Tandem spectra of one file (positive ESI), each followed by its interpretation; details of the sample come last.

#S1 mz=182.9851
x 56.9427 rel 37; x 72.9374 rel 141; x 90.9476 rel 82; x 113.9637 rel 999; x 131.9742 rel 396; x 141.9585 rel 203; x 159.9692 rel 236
Reads as inorganic or metal-containing ion. Elutes at 307 s.

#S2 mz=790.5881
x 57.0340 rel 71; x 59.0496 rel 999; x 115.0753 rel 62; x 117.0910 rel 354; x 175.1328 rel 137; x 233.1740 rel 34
[M+NH4]+ of C39H80O14, probably CC(O)COC(C)COC(C)COC(C)COC(C)COC(C)COC(C)COC(C)COC(C)COC(C)COC(C)COC(C)COC(C)CO. Class: Organooxygen compounds. Elutes at 310 s.
Peak assignments: 175.1328 C9H19O3+; 117.0910 C6H13O2+; 115.0753 C6H11O2+; 59.0496 C3H7O+; 57.0340 C3H5O+
Candidates for C39H80O14 [M+NH4]+, with the chance of each: CC(O)COC(C)COC(C)COC(C)COC(C)COC(C)COC(C)COC(C)COC(C)COC(C)COC(C)COC(C)COC(C)CO, p=0.77; not listed, p=0.23

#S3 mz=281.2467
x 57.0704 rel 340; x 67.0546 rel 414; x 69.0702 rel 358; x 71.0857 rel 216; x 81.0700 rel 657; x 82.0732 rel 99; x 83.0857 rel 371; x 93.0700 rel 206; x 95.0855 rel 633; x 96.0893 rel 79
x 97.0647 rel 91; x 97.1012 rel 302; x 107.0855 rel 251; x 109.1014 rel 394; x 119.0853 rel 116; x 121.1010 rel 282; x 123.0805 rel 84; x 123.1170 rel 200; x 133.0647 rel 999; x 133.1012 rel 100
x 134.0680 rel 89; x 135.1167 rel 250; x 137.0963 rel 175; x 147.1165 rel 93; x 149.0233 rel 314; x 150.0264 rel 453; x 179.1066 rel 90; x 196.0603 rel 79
Composition C18H33O2+; not identified further. Elutes at 306 s.
Peak assignments: 147.1165 C11H15+ (loss of C7H18O2); 137.0963 C9H13O+ (loss of C9H20O); 135.1167 C10H15+ (loss of C8H18O2); 133.1012 C10H13+ (loss of C8H20O2); 123.1170 C9H15+ (loss of C9H18O2); 123.0805 C8H11O+ (loss of C10H22O); 121.1010 C9H13+ (loss of C9H20O2); 119.0853 C9H11+ (loss of C9H22O2); 109.1014 C8H13+ (loss of C10H20O2); 107.0855 C8H11+ (loss of C10H22O2); 97.1012 C7H13+ (loss of C11H20O2); 97.0647 C6H9O+ (loss of C12H24O); 95.0855 C7H11+ (loss of C11H22O2); 93.0700 C7H9+ (loss of C11H24O2); 83.0857 C6H11+ (loss of C12H22O2); 81.0700 C6H9+; 71.0857 C5H11+; 69.0702 C5H9+; 67.0546 C5H7+; 57.0704 C4H9+

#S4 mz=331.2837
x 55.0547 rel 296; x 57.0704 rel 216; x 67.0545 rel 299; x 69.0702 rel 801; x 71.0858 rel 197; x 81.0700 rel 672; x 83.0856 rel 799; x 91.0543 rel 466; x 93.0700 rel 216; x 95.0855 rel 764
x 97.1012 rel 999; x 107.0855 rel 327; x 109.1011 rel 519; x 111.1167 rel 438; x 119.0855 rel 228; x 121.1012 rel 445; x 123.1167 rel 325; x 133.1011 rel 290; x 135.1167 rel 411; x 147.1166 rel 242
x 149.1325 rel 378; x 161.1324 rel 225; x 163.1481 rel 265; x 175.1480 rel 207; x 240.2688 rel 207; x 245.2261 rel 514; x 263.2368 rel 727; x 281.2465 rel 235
Tentatively methyl 10,18-dihydroxyoctadecanoate, COC(=O)CCCCCCCCC(O)CCCCCCCCO or a related isomer (C19H38O4, [M+H]+). Elutes at 305 s.
Peak assignments: 281.2465 C18H33O2+ (loss of CH6O2); 263.2368 C18H31O+ (loss of CH8O3); 245.2261 C18H29+ (loss of CH10O4); 175.1480 C13H19+ (loss of C6H20O4); 163.1481 C12H19+ (loss of C7H20O4); 161.1324 C12H17+ (loss of C7H22O4); 149.1325 C11H17+ (loss of C8H22O4); 147.1166 C11H15+ (loss of C8H24O4); 135.1167 C10H15+ (loss of C9H24O4); 133.1011 C10H13+ (loss of C9H26O4); 123.1167 C9H15+; 121.1012 C9H13+; 119.0855 C9H11+; 111.1167 C8H15+; 109.1011 C8H13+; 107.0855 C8H11+; 97.1012 C7H13+; 95.0855 C7H11+; 93.0700 C7H9+; 91.0543 C7H7+; 83.0856 C6H11+; 81.0700 C6H9+; 71.0858 C5H11+; 69.0702 C5H9+; 67.0545 C5H7+; 57.0704 C4H9+; 55.0547 C4H7+
Candidates for C19H38O4 [M+H]+, with the chance of each: methyl 9,18-dihydroxyoctadecanoate, COC(=O)CCCCCCCC(O)CCCCCCCCCO, p=0.18; methyl 10,18-dihydroxyoctadecanoate, COC(=O)CCCCCCCCC(O)CCCCCCCCO, p=0.16; methyl 9,10-dihydroxyoctadecanoate, CCCCCCCCC(O)C(O)CCCCCCCC(=O)OC, p=0.04; not listed, p=0.62

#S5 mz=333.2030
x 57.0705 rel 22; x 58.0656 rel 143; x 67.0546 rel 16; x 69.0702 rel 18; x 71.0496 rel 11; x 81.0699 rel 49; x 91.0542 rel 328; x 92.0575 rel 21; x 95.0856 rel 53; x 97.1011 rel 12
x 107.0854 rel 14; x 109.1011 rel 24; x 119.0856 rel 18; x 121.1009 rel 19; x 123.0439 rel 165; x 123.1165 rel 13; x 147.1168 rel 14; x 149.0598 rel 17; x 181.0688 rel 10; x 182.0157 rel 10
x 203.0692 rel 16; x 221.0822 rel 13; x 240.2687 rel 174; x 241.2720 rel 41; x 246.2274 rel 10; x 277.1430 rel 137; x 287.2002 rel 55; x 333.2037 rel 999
Likely formula C18H30O4 ([M+Na]+, ion C18H30NaO4+). This scan alone may not settle the call. Elutes at 310 s.
Peak assignments: 333.2037 C18H30NaO4+ (precursor); 149.0598 C9H9O2+ (loss of C9H21NaO2); 147.1168 C11H15+ (loss of C7H15NaO4); 123.1165 C9H15+; 123.0439 C7H7O2+; 121.1009 C9H13+; 119.0856 C9H11+; 109.1011 C8H13+; 107.0854 C8H11+; 95.0856 C7H11+; 91.0542 C7H7+; 81.0699 C6H9+; 69.0702 C5H9+; 67.0546 C5H7+; 57.0705 C4H9+

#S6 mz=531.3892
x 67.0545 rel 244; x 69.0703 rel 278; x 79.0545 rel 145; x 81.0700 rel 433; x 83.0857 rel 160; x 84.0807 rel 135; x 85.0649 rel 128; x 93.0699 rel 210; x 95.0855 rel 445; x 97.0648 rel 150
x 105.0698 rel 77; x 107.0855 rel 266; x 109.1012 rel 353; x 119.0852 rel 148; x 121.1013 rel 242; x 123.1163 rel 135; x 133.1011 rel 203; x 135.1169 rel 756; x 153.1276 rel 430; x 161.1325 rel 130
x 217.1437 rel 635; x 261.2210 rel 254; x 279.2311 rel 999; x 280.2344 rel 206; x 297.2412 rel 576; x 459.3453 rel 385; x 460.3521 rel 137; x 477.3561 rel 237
Neutral losses: 3 H2O to 477.3561. Low-mass fragments fit 161.1325 C12H17+, 153.1276 C10H17O+, 135.1169 C10H15+, 133.1011 C10H13+, 123.1163 C9H15+, 121.1013 C9H13+, 119.0852 C9H11+, 109.1012 C8H13+, 107.0855 C8H11+, 105.0698 C8H9+, 95.0855 C7H11+, 93.0699 C7H9+, 84.0807 C5H10N+, 83.0857 C6H11+, 81.0700 C6H9+, 79.0545 C6H7+, 69.0703 C5H9+, 67.0545 C5H7+. No formula scored well. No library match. Elutes at 308 s.

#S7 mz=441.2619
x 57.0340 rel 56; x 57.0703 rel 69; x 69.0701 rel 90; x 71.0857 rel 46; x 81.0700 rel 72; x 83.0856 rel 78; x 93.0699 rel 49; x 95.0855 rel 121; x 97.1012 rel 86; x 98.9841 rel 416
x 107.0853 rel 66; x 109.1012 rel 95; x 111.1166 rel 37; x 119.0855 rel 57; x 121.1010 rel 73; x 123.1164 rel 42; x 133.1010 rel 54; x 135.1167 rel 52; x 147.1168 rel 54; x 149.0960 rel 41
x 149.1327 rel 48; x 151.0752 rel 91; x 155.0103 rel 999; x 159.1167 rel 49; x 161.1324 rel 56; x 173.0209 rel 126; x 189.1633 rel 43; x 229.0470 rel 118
Tentatively the lipid LPG O-14:1 (C20H41O8P, [M+H]+). Elutes at 307 s.
Peak assignments: 229.0470 C6H14O7P+; 189.1633 C14H21+; 173.0209 C3H10O6P+; 161.1324 C12H17+; 159.1167 C12H15+; 155.0103 C3H8O5P+; 151.0752 C9H11O2+; 149.1327 C11H17+; 149.0960 C10H13O+; 147.1168 C11H15+; 135.1167 C10H15+; 133.1010 C10H13+; 123.1164 C9H15+; 121.1010 C9H13+; 119.0855 C9H11+; 109.1012 C8H13+; 107.0853 C8H11+; 98.9841 H4O4P+; 97.1012 C7H13+; 95.0855 C7H11+; 93.0699 C7H9+; 83.0856 C6H11+; 81.0700 C6H9+; 71.0857 C5H11+; 69.0701 C5H9+; 57.0703 C4H9+; 57.0340 C3H5O+

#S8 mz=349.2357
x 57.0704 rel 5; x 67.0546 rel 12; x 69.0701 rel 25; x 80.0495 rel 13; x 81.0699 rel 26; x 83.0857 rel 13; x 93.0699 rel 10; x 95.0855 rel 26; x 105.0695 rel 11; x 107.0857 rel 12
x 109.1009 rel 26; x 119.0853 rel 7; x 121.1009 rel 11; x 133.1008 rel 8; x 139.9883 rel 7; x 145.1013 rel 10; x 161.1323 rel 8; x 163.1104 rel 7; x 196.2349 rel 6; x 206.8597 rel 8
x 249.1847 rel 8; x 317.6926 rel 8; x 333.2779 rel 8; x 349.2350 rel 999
Ion formula probably C19H34NaO4+. Elutes at 308 s.
Peak assignments: 349.2350 C19H34NaO4+ (precursor); 249.1847 C16H25O2+ (loss of C3H9NaO2); 161.1323 C12H17+ (loss of C7H17NaO4); 145.1013 C11H13+; 133.1008 C10H13+; 121.1009 C9H13+; 119.0853 C9H11+; 109.1009 C8H13+; 107.0857 C8H11+; 105.0695 C8H9+; 95.0855 C7H11+; 93.0699 C7H9+; 83.0857 C6H11+; 81.0699 C6H9+; 69.0701 C5H9+; 67.0546 C5H7+; 57.0704 C4H9+

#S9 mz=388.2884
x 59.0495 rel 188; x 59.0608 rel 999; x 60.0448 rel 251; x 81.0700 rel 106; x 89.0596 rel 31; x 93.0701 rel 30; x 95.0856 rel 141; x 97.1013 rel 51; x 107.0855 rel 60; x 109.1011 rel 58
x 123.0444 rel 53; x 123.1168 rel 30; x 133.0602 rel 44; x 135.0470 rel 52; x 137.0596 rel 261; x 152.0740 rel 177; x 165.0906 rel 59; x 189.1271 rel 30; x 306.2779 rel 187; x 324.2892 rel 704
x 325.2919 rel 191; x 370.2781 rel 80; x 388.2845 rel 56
Low-mass fragments fit 123.0444 C7H7O2+, 109.1011 C8H13+, 107.0855 C8H11+, 97.1013 C7H13+, 95.0856 C7H11+, 81.0700 C6H9+, 60.0448 C2H6NO+, 59.0608 C2H7N2+, 59.0495 C3H7O+. No formula scored well. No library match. Elutes at 308 s.

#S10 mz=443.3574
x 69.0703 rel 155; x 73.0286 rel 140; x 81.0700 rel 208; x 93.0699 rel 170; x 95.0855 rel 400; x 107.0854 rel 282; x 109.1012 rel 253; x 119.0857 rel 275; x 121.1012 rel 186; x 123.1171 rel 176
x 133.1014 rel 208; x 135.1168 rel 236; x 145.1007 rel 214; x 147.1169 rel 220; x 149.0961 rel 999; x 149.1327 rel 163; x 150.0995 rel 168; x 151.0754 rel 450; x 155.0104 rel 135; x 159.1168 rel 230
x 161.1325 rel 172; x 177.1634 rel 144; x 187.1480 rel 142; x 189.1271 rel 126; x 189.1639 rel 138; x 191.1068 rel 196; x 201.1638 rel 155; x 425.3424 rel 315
Low-mass fragments fit 161.1325 C12H17+, 159.1168 C12H15+, 149.1327 C11H17+, 147.1169 C11H15+, 145.1007 C11H13+, 135.1168 C10H15+, 133.1014 C10H13+, 123.1171 C9H15+, 121.1012 C9H13+, 119.0857 C9H11+, 109.1012 C8H13+, 107.0854 C8H11+, 95.0855 C7H11+, 93.0699 C7H9+, 81.0700 C6H9+, 73.0286 C3H5O2+, 69.0703 C5H9+. No formula scored well. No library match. Elutes at 309 s.

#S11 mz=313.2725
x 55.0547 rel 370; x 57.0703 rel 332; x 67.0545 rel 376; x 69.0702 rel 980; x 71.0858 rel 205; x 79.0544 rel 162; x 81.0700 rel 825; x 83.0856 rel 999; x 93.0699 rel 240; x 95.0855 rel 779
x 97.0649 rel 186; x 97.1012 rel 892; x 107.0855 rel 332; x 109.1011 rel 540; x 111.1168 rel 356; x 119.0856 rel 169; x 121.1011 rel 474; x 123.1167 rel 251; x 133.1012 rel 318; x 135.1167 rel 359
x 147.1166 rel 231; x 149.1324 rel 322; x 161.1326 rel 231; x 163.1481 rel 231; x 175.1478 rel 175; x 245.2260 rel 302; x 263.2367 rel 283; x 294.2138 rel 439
Tentatively the lipid FA 18:1;O methyl ester (C19H36O3, [M+H]+). Elutes at 305 s.
Peak assignments: 263.2367 C18H31O+ (loss of CH6O2); 245.2260 C18H29+ (loss of CH8O3); 163.1481 C12H19+ (loss of C7H18O3); 161.1326 C12H17+ (loss of C7H20O3); 149.1324 C11H17+ (loss of C8H20O3); 147.1166 C11H15+ (loss of C8H22O3); 135.1167 C10H15+ (loss of C9H22O3); 133.1012 C10H13+ (loss of C9H24O3); 123.1167 C9H15+ (loss of C10H22O3); 121.1011 C9H13+ (loss of C10H24O3); 119.0856 C9H11+ (loss of C10H26O3); 111.1168 C8H15+; 109.1011 C8H13+; 107.0855 C8H11+; 97.1012 C7H13+; 97.0649 C6H9O+; 95.0855 C7H11+; 93.0699 C7H9+; 83.0856 C6H11+; 81.0700 C6H9+; 79.0544 C6H7+; 71.0858 C5H11+; 69.0702 C5H9+; 67.0545 C5H7+; 57.0703 C4H9+; 55.0547 C4H7+

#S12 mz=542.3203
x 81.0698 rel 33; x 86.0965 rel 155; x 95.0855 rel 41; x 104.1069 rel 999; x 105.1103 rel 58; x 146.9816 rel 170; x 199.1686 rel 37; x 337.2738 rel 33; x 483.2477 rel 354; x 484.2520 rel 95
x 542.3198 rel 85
Likely formula C26H50NO7P ([M+Na]+, ion C26H50NNaO7P+). Elutes at 304 s.
Peak assignments: 542.3198 C26H50NNaO7P+ (precursor); 483.2477 C23H41NaO7P+ (loss of C3H9N); 146.9816 C2H5NaO4P+; 104.1069 C5H14NO+; 95.0855 C7H11+; 86.0965 C5H12N+

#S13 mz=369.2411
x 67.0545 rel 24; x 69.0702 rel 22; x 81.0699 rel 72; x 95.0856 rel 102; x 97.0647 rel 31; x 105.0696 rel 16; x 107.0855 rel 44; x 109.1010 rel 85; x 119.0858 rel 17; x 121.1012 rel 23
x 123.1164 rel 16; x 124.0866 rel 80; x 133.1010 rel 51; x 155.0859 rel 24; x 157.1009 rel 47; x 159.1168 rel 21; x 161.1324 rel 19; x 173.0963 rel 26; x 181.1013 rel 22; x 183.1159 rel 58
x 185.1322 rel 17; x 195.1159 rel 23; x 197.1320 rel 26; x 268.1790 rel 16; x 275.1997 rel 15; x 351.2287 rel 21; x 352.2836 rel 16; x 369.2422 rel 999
Ion formula probably C24H33O3+. Elutes at 306 s.
Peak assignments: 369.2422 C24H33O3+ (precursor); 275.1997 C18H27O2+ (loss of C6H6O); 197.1320 C15H17+ (loss of C9H16O3); 195.1159 C15H15+ (loss of C9H18O3); 185.1322 C14H17+ (loss of C10H16O3); 183.1159 C14H15+ (loss of C10H18O3); 181.1013 C14H13+ (loss of C10H20O3); 173.0963 C12H13O+ (loss of C12H20O2); 161.1324 C12H17+; 159.1168 C12H15+; 157.1009 C12H13+; 155.0859 C12H11+; 133.1010 C10H13+; 123.1164 C9H15+; 121.1012 C9H13+; 119.0858 C9H11+; 109.1010 C8H13+; 107.0855 C8H11+; 105.0696 C8H9+; 97.0647 C6H9O+; 95.0856 C7H11+; 81.0699 C6H9+; 69.0702 C5H9+; 67.0545 C5H7+

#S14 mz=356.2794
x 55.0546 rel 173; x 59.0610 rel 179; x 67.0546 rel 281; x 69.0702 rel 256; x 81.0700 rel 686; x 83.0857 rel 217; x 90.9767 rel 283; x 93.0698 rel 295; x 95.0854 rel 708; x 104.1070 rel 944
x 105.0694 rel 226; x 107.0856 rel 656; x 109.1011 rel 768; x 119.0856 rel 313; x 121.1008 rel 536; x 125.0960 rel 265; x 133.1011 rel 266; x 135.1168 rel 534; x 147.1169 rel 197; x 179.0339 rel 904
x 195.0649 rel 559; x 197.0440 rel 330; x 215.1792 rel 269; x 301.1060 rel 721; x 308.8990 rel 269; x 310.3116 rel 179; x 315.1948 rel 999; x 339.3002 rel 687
Ion formula probably C20H38NO4+. Elutes at 309 s.
Peak assignments: 147.1169 C11H15+; 135.1168 C10H15+; 133.1011 C10H13+; 125.0960 C8H13O+; 121.1008 C9H13+; 119.0856 C9H11+; 109.1011 C8H13+; 107.0856 C8H11+; 105.0694 C8H9+; 95.0854 C7H11+; 93.0698 C7H9+; 83.0857 C6H11+; 81.0700 C6H9+; 69.0702 C5H9+; 67.0546 C5H7+; 55.0546 C4H7+

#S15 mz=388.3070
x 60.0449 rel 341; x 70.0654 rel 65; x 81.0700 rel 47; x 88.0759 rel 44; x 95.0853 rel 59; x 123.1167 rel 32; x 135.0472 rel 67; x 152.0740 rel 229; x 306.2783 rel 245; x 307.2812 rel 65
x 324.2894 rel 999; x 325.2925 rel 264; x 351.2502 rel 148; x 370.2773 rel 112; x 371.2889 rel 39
Low-mass fragments fit 95.0853 C7H11+, 70.0654 C4H8N+, 60.0449 C2H6NO+. No formula scored well. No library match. Elutes at 306 s.

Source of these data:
Sample origin: Mus musculus
Instrument: Q Exactive
Preparation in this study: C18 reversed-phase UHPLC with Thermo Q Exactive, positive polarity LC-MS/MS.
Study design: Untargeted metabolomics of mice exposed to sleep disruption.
This injection: strain: C57BL/6N; method: C18 reversed-phase UHPLC, positive mode, Q Exactive; treatment: sleep disruption (group not specified)
Study: ONR MouseStudy
Keywords: Sleep disruption
